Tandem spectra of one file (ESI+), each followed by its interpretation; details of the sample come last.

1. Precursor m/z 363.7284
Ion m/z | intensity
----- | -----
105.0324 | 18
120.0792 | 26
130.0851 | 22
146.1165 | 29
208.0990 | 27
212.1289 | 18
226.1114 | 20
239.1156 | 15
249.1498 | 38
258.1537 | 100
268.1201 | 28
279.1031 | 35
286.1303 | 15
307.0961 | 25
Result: No confident formula. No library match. Eluted at 7.4 min.

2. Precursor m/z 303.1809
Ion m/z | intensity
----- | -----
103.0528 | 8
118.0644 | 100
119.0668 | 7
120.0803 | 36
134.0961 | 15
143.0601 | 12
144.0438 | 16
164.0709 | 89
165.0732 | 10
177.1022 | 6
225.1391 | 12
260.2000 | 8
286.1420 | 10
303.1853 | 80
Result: Small ions: 134.0961 C9H12N+. Ranked ion formulas (unconfirmed): C16H23N4O2+ (89% of fragment height). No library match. Eluted at 7.0 min.

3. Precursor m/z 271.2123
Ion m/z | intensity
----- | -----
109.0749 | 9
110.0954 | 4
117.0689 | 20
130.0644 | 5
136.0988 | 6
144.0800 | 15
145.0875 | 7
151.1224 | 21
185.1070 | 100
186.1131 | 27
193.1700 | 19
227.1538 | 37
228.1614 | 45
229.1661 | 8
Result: Ranked ion formulas (unconfirmed): C18H27N2+ (98% of fragment height). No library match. Eluted at 7.2 min.

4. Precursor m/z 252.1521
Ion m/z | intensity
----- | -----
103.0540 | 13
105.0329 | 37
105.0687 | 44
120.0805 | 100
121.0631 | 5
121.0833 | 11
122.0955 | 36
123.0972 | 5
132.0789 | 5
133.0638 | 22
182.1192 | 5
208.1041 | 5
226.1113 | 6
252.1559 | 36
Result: Ranked ion formulas (unconfirmed): C13H22N3S+ (74% of fragment height). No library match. Eluted at 7.3 min.

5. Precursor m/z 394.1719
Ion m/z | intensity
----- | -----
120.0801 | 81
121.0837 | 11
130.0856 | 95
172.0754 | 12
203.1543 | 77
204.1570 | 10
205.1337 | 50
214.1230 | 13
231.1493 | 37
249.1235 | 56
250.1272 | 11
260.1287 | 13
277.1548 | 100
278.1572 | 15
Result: Ranked ion formulas (unconfirmed): C22H24N3O4+ (96% of fragment height). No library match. Eluted at 7.2 min.

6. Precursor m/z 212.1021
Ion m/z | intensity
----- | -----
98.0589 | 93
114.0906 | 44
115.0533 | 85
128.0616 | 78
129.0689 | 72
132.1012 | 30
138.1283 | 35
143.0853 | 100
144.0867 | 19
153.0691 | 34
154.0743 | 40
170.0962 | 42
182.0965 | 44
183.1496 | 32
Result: No confident formula. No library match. Eluted at 7.2 min.

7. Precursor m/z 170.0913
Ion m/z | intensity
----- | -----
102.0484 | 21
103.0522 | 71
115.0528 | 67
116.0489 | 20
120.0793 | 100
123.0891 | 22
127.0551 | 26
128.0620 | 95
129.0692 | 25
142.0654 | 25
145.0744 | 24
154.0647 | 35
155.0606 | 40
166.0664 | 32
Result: No confident formula. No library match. Eluted at 7.1 min.

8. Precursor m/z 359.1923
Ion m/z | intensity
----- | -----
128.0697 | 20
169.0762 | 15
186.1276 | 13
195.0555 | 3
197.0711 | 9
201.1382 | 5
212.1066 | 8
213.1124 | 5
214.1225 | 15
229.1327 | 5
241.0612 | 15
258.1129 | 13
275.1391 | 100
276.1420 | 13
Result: Ranked ion formulas (unconfirmed): C20H27N2O4+ (91% of fragment height). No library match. Eluted at 7.3 min.

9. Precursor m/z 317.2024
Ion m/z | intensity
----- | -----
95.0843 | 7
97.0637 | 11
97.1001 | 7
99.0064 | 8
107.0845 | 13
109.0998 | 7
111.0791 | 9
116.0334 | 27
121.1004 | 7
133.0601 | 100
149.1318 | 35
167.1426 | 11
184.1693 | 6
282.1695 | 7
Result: C15H29N2O5+; most likely C15H28N2O5 as [M+H]+. No structure assigned. Another ion of the same compound would help confirm this. (p = 0.74). Eluted at 7.0 min.
Assigned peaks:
- 95.0843: C7H11+
- 97.0637: C6H9O+
- 97.1001: C7H13+
- 99.0064: C4H3O3+
- 107.0845: C8H11+
- 109.0998: C8H13+
- 111.0791: C7H11O+
- 116.0334: C4H6NO3+
- 121.1004: C9H13+
- 133.0601: C4H9N2O3+
- 149.1318: C11H17+
- 167.1426: C11H19O+
- 184.1693: C11H22NO+
- 282.1695: C15H24NO4+ (loss of H2O + NH3)

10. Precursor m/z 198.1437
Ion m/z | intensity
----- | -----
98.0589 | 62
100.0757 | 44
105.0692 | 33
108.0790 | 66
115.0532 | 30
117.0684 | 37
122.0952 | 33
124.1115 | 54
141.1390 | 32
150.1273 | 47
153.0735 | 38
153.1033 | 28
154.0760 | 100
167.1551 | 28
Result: No confident formula. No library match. Eluted at 7.3 min.

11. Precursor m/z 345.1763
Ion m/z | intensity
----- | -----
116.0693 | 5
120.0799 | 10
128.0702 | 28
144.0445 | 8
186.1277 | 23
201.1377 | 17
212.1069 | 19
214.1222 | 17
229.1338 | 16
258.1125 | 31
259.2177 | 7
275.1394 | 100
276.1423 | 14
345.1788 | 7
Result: Tentative composition C19H25N2O4+. (p = 0.52). Eluted at 6.8 min.
Assigned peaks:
- 116.0693: C5H10NO2+
- 128.0702: C6H10NO2+
- 144.0445: C9H6NO+
- 186.1277: C13H16N+
- 201.1377: C13H17N2+
- 212.1069: C14H14NO+
- 214.1222: C14H16NO+
- 229.1338: C14H17N2O+
- 258.1125: C15H16NO3+ (loss of C4H9NO)
- 275.1394: C15H19N2O3+ (loss of C4H6O)
- 345.1788: C19H25N2O4+ (precursor)

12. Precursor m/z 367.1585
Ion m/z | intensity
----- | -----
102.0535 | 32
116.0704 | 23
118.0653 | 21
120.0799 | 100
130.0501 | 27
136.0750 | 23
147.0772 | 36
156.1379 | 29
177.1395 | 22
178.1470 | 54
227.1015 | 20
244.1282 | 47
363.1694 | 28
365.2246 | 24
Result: Small ions: 116.0704 C5H10NO2+, 102.0535 C4H8NO2+. No confident formula. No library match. Eluted at 6.8 min.

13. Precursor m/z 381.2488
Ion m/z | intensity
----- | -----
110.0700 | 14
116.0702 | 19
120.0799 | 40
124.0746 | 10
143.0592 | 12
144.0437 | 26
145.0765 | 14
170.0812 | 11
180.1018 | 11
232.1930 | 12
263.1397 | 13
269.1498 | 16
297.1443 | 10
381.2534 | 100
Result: Tentative composition C22H34N2NaO2+. Another ion of the same compound would help confirm this. (p = 0.72). Eluted at 6.9 min.
Assigned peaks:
- 116.0702: C5H10NO2+
- 124.0746: C7H10NO+
- 143.0592: C9H7N2+
- 144.0437: C9H6NO+
- 145.0765: C9H9N2+
- 180.1018: C10H14NO2+
- 263.1397: C17H20NaO+
- 381.2534: C22H34N2NaO2+ (precursor)

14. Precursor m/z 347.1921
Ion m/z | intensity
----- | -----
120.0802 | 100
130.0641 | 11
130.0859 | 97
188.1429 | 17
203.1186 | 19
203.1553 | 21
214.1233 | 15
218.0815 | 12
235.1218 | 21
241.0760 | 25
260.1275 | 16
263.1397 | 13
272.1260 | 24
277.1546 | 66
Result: Ranked ion formulas (unconfirmed): C19H27N2O4+ (88% of fragment height). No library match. Eluted at 7.2 min.

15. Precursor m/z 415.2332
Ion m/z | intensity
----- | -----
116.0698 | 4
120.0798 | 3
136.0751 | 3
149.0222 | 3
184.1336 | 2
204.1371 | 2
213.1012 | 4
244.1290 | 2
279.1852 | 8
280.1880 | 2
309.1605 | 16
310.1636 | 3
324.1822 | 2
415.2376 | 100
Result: Small ions: 116.0698 C5H10NO2+. No confident formula. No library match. Eluted at 7.2 min.

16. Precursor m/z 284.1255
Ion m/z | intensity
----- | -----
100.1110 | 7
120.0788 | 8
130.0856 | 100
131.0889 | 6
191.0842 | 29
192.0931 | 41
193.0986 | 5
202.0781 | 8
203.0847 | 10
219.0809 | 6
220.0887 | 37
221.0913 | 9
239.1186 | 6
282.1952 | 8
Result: Tentative composition C17H18NO3+. (p = 0.58). Eluted at 7.3 min.
Assigned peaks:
- 130.0856: C6H12NO2+
- 191.0842: C15H11+ (loss of C2H7NO3)
- 203.0847: C16H11+ (loss of CH7NO3)
- 219.0809: C16H11O+ (loss of CH7NO2)

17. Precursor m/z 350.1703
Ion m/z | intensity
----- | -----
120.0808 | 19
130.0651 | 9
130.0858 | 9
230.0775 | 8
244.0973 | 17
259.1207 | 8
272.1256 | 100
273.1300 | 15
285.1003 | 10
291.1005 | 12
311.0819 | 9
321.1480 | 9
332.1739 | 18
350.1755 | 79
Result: Precursor loses C6H6 to 272.1256. Ranked ion formulas (unconfirmed): C22H24NO3+ (79% of fragment height). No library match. Eluted at 6.9 min.

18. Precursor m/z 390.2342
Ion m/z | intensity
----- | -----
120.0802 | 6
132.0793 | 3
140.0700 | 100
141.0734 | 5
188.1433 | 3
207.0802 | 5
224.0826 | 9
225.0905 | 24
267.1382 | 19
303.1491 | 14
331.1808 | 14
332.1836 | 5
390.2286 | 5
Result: Tentative composition C21H32N3O4+. A better scan would help confirm this. (p = 0.73). Eluted at 7.0 min.
Assigned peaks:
- 140.0700: C7H10NO2+
- 207.0802: C15H11O+
- 267.1382: C18H19O2+

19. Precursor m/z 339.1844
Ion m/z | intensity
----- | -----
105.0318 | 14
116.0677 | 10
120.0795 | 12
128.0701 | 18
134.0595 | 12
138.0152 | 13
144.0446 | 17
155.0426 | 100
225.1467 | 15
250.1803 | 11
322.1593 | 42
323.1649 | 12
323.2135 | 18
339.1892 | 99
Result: Tentative composition C15H28N2NaO5+. (p = 0.58). Eluted at 7.1 min.
Assigned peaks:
- 128.0701: C6H10NO2+
- 134.0595: C8H8NO+
- 138.0152: C4H5NNaO3+
- 144.0446: C9H6NO+
- 250.1803: C15H24NO2+ (loss of H4NNaO3)
- 322.1593: C15H25NNaO5+ (loss of NH3)
- 339.1892: C15H28N2NaO5+ (precursor)
Ranked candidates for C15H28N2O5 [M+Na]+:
- 3-hydroxyundecanoyl asparagine, CCCCCCCCC(O)CC(=O)NC(CC(N)=O)C(=O)O (in silico) (11%)
- 4-amino-2-(decoxycarbonylamino)-4-oxobutanoic acid, CCCCCCCCCCOC(=O)NC(CC(N)=O)C(=O)O (5%)
- none of these (84%)

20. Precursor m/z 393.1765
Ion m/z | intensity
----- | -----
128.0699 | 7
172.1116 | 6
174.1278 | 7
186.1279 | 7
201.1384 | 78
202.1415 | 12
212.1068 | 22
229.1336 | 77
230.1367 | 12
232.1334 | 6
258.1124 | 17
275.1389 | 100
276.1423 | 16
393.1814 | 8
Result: Tentative composition C23H25N2O4+. (p = 0.65). Eluted at 6.8 min.
Assigned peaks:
- 128.0699: C6H10NO2+
- 172.1116: C12H14N+
- 174.1278: C12H16N+
- 186.1279: C13H16N+
- 201.1384: C13H17N2+
- 212.1068: C14H14NO+
- 229.1336: C14H17N2O+
- 232.1334: C14H18NO2+
- 258.1124: C15H16NO3+
- 393.1814: C23H25N2O4+ (precursor)

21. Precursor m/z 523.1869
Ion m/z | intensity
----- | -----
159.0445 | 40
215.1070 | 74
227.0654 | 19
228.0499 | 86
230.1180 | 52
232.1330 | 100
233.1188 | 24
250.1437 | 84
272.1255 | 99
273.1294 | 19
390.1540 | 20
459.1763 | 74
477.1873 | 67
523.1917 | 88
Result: Ranked ion formulas (unconfirmed): C24H31N2O11+ (100% of fragment height). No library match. Eluted at 6.8 min.

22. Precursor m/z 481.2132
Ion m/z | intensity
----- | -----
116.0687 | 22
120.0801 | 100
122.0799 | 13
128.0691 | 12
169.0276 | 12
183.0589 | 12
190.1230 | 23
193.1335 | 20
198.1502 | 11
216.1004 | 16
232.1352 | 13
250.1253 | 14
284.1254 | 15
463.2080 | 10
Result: Small ions: 122.0799 C4H12NO3+, 116.0687 C5H10NO2+. No confident formula. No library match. Eluted at 7.0 min.

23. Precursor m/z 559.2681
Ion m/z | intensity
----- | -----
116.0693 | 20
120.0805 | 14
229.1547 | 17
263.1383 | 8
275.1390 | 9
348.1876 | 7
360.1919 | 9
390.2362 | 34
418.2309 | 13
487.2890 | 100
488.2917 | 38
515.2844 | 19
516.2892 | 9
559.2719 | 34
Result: Small ions: 116.0693 C5H10NO2+. No confident formula. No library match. Eluted at 6.7 min.

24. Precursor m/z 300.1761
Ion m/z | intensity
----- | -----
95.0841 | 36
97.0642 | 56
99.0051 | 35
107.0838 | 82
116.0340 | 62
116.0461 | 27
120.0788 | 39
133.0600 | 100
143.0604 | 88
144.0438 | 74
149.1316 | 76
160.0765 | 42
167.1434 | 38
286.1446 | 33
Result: No confident formula. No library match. Eluted at 7.0 min.

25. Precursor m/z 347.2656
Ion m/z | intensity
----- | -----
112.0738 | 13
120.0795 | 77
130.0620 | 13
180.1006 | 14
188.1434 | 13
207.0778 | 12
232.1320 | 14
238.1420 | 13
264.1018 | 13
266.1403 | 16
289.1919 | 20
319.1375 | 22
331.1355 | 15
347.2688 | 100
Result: Ranked ion formulas (unconfirmed): C21H35N2O2+ (36% of fragment height). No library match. Eluted at 7.5 min.

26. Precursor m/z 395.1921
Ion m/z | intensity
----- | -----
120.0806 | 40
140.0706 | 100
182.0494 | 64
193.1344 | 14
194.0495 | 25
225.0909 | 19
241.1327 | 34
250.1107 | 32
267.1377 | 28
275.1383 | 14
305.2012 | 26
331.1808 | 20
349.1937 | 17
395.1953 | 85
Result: Tentative composition C21H28N2NaO4+. Another ion of the same compound would help confirm this. (p = 0.69). Eluted at 7.0 min.
Assigned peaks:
- 140.0706: C7H10NO2+
- 193.1344: C11H17N2O+
- 225.0909: C15H13O2+
- 241.1327: C15H17N2O+
- 267.1377: C18H19O2+
- 395.1953: C21H28N2NaO4+ (precursor)

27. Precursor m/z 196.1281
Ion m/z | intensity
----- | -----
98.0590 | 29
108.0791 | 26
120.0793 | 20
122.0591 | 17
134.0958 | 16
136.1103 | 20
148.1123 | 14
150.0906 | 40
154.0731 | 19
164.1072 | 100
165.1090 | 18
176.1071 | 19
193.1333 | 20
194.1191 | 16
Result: No confident formula. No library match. Eluted at 6.7 min.

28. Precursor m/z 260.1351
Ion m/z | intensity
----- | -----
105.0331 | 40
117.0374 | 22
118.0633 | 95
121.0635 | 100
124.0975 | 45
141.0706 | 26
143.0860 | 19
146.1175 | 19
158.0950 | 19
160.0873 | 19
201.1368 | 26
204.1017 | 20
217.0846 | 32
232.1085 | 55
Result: Ranked ion formulas (unconfirmed): C14H18N3O2+ (92% of fragment height). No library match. Eluted at 7.3 min.

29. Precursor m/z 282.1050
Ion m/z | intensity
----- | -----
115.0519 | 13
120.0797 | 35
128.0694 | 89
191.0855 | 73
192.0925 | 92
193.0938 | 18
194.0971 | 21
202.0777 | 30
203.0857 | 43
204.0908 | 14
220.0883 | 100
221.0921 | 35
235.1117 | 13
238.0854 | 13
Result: Likely calcium adduct ion: CaC12H22N2OS+. (p = 0.64). Eluted at 6.7 min.

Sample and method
Sample origin: Photorhabdus or Xenorhabdus
Mass spectrometer: impact
Preparation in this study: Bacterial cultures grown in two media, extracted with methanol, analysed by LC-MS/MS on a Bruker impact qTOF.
Extract: methanol
Method: Bruker impact qTOF LC-MS/MS
Material: bacterial culture extract
Title: PhotoXeno Thai screen
